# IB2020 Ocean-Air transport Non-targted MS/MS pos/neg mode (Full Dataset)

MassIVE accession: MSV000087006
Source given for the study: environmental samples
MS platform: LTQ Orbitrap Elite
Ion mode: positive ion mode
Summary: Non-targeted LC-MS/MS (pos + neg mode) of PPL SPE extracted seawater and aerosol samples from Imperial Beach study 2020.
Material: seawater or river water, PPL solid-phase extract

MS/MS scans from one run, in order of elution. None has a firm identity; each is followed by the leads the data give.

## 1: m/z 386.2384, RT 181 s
(87.044 66) C4H7O2+
(89.059 66) C4H9O2+
(103.038 100) C4H7O3+
(131.070 39) C6H11O3+
(133.085 91) C6H13O3+
(147.065 26) C6H11O4+
(175.095 30) C8H15O4+
(177.111 23) C8H17O4+
(207.122 21) C9H19O5+
(305.099 23)
(308.111 27)
(322.124 29)
(326.119 29)
(336.108 30)
(336.188 34)
(341.178 27) C14H29O9+ (C2H7N lost)
(350.120 34)
(350.157 21)
(354.144 19)
(368.122 36)
(368.162 45)
(369.112 24)
-> C16H36NO9+; most likely C16H32O9 as [M+NH4]+. No structure assigned.
Candidates for C16H32O9 [M+NH4]+, with the chance of each: CCOC(=O)COCCOCCOCCOCCOCCOCCO: 0.14; other: 0.86

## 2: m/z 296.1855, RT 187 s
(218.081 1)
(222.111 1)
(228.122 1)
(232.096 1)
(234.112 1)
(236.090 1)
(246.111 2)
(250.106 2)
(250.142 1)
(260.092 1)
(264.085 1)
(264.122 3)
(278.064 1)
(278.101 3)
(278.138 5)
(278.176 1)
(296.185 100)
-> Best ion formula, uncertain: C16H26NO4+. This ion alone may not settle the call.

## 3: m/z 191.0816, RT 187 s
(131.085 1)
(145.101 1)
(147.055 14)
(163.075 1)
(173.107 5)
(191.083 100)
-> Unassigned.

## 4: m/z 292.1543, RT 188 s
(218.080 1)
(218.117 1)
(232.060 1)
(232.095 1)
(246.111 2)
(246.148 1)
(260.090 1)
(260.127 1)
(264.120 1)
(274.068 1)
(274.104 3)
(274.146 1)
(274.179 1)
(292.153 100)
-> Best ion formula, uncertain: C16H22NO4+. This spectrum alone may not be enough to confirm it.

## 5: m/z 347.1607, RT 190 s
(315.133 100) C17H19N2O4+ (CH4O lost)
(329.148 3)
(347.160 58) precursor
-> Tentatively COc1cc(-c2nc3c(n2O)C(=O)CC(C)(C)C3)cc(OC)c1OC or a related isomer (C18H22N2O5, [M+H]+).

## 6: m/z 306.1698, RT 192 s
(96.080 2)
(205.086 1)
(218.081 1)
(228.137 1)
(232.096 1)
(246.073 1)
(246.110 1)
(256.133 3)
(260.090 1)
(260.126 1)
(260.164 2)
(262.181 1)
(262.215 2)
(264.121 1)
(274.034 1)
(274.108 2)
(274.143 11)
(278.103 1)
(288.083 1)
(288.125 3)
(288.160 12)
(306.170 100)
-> The ion is C17H24NO4+. This scan alone may not settle the call.

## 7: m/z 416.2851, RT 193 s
(89.059 73) C4H9O2+
(90.062 3)
(107.070 6) C4H11O3+
(133.085 100) C6H13O3+
(134.089 7)
(177.112 28) C8H17O4+
(221.138 3)
(239.148 3)
(283.174 4)
(327.201 4) C14H31O8+ (C4H11NO lost)
(371.226 17) C16H35O9+ (C2H7N lost)
(372.230 4)
-> C18H42NO9+; most likely C18H38O9 as [M+NH4]+. No structure assigned.
Candidates for C18H38O9 [M+NH4]+, with the chance of each: 3,6,9,12,15,18,21,24-octaoxahexacosan-1-ol, CCOCCOCCOCCOCCOCCOCCOCCOCCO: 0.41; other: 0.59

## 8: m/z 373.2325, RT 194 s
(89.059 100) C4H9O2+
(90.063 31)
(91.063 18)
(107.069 11) C4H11O3+
(133.085 62) C6H13O3+
(134.089 39)
(135.090 23)
(329.143 12)
(341.115 10)
(355.124 18)
(355.160 10)
-> Best ion formula, uncertain: C18H33N2O6+. This scan alone may not settle the call.

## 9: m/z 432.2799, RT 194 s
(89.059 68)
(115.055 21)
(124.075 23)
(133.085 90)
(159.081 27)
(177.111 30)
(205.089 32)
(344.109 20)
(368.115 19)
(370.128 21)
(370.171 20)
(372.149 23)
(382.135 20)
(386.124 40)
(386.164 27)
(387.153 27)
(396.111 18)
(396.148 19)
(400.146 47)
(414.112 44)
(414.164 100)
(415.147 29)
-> Best ion formula, uncertain: C18H42NO10+. This scan alone may not settle the call.

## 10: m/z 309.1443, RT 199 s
(120.080 10) C8H10N+
(124.075 3) C7H10NO+
(162.075 10) C6H12NO4+
(172.060 4) C7H10NO4+
(192.101 4) C11H14NO2+
(218.117 5) C13H16NO2+ (C2H5NO3 lost)
(235.108 11)
(246.112 12) C14H16NO3+ (CH5NO2 lost)
(249.125 8)
(263.104 3)
(263.141 6)
(264.122 6) C14H18NO4+ (CH3NO lost)
(267.135 3)
(274.107 4) C15H16NO4+ (H2O + NH3 lost)
(277.118 15) C14H17N2O4+ (CH4O lost)
(277.153 5)
(281.150 3)
(291.098 5)
(291.133 15) C15H19N2O4+ (H2O lost)
(291.169 8)
(292.117 18) C15H18NO5+ (NH3 lost)
(309.144 100) precursor
-> C15H21N2O5+; most likely C15H20N2O5 as [M+H]+. No structure assigned.
Candidates for C15H20N2O5 [M+H]+, with the chance of each: NC(Cc1ccccc1)C(=O)NC(CCCC(=O)O)C(=O)O (in silico): 0.12; other: 0.88

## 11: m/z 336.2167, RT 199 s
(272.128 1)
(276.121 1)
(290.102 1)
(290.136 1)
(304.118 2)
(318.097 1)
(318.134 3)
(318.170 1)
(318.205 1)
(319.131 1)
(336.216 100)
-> Probably not a sample metabolite as such: calcium adduct ion, CaC13H34N3O4+.

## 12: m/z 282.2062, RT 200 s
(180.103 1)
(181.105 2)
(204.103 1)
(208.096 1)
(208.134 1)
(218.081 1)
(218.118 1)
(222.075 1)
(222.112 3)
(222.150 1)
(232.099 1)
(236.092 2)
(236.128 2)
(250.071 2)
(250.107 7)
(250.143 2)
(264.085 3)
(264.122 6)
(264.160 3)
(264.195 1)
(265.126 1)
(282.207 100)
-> Mass differences fit H2O to 264.195.

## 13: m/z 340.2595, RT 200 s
(209.164 13) C12H21N2O+
(227.175 14) C12H23N2O2+
(252.089 4)
(322.128 5)
(322.248 100) C18H32N3O2+ (H2O lost)
(340.257 87) precursor
-> Likely O=C1CCCCCNC(=O)CCCCCNC(=O)CCCCCN1 (C18H33N3O3, [M+H]+).
Candidates for C18H33N3O3 [M+H]+, with the chance of each: O=C1CCCCCNC(=O)CCCCCNC(=O)CCCCCN1: 0.74; other: 0.26

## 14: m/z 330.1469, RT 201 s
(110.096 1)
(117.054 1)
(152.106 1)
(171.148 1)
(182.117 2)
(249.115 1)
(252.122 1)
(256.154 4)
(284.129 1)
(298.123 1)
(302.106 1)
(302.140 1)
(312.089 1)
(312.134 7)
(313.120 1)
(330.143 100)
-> Best ion formula, uncertain: C17H20N3O4+.

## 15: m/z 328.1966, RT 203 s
(89.059 21) C4H9O2+
(117.054 100) C5H9O3+
(133.085 22) C6H13O3+
(161.080 11) C7H13O4+
(177.112 7) C8H17O4+
(296.111 3)
(310.126 5)
(311.170 8)
-> Likely COC(=O)COCCOCCOCCOCCOCCO (C13H26O8, [M+NH4]+).
Candidates for C13H26O8 [M+NH4]+, with the chance of each: COC(=O)COCCOCCOCCOCCOCCO: 0.72; other: 0.28

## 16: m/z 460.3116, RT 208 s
(87.044 4) C4H7O2+
(89.059 79) C4H9O2+
(90.062 3)
(107.070 7) C4H11O3+
(131.070 3)
(133.085 100) C6H13O3+
(134.089 8)
(177.112 29) C8H17O4+
(221.138 4)
(415.253 7) C18H39O10+ (C2H7N lost)
-> Tentatively PEG-10EO, CCOCCOCCOCCOCCOCCOCCOCCOCCOCCO (C20H42O10, [M+NH4]+).
Candidates for C20H42O10 [M+NH4]+, with the chance of each: PEG-10EO, CCOCCOCCOCCOCCOCCOCCOCCOCCOCCO: 0.55; other: 0.45

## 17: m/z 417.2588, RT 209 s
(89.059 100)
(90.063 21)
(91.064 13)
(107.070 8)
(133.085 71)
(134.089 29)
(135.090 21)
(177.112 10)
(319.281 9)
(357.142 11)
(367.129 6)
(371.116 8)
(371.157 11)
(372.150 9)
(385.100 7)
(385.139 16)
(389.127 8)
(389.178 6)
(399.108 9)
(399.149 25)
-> Best ion formula, uncertain: C18H39O10+. The selected precursor is its M+2 isotope peak.

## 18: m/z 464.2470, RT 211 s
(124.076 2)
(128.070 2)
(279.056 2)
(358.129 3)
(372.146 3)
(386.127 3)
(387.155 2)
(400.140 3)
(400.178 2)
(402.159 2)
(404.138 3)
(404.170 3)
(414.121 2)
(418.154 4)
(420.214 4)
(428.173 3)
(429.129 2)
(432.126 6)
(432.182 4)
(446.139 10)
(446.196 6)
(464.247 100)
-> By mass alone: 128.070 C6H10NO2+, 124.076 C7H10NO+.

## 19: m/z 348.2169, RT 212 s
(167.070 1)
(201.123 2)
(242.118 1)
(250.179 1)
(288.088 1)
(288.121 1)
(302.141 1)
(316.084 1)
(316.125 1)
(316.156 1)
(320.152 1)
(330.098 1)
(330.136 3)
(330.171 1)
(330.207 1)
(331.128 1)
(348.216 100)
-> The ion is C20H30NO4+. This scan alone may not settle the call.

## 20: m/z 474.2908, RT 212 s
(86.096 16)
(87.044 53) C4H7O2+
(89.059 70) C4H9O2+
(103.039 76) C4H7O3+
(128.070 13)
(131.070 27) C6H11O3+
(133.085 100) C6H13O3+
(138.055 15)
(140.071 13)
(143.070 15) C7H11O3+
(175.096 25) C8H15O4+
(177.112 37)
(304.191 25)
(327.198 14)
(347.147 21)
(393.114 19)
(396.153 17)
(414.163 21)
(428.174 27)
(438.162 22)
(442.158 48)
(456.170 62)
-> C20H44NO11+; most likely C20H40O11 as [M+NH4]+. No structure assigned. This scan alone may not settle the call.
Candidates for C20H40O11 [M+NH4]+, with the chance of each: CCOC(=O)COCCOCCOCCOCCOCCOCCOCCOCCO (in silico): 0.09; COC(=O)CCOCCOCCOCCOCCOCCOCCOCCOCCO: 0.03; other: 0.88

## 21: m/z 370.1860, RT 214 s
(113.059 4) C6H9O2+
(117.054 13) C5H9O3+
(128.070 4)
(178.086 3) C10H12NO2+
(222.076 5) C11H12NO4+
(238.107 27) C12H16NO4+
(246.112 3)
(278.101 3)
(292.117 6) C15H18NO5+ (C3H10O2 lost)
(306.133 5) C16H20NO5+ (C2H8O2 lost)
(307.118 3)
(310.127 5) C15H20NO6+ (C3H8O lost)
(320.111 4)
(324.144 5)
(334.127 5)
(335.111 3)
(338.121 9)
(338.158 4) C17H24NO6+ (CH4O lost)
(352.140 9)
(352.179 6)
(352.211 3)
(370.185 100) precursor
-> Best ion formula, uncertain: C18H28NO7+. This spectrum alone may not be enough to confirm it.

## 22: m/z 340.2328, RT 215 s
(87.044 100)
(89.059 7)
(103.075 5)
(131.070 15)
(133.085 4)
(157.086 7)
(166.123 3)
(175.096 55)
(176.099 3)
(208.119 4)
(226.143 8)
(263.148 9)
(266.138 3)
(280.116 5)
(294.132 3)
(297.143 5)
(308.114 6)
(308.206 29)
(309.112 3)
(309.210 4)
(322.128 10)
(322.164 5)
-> Mass differences fit CH4O to 308.206. Tentative formulas, best first: C15H34NO7+ (58% of fragment height). Under C15H34NO7+: assigned ions: 308.206 C14H30NO6+, 263.148 C12H23O6+, 226.143 C12H20NO3+, 175.096 C8H15O4+, 157.086 C8H13O3+, 131.070 C6H11O3+, 103.075 C5H11O2+, 89.059 C4H9O2+, 87.044 C4H7O2+.
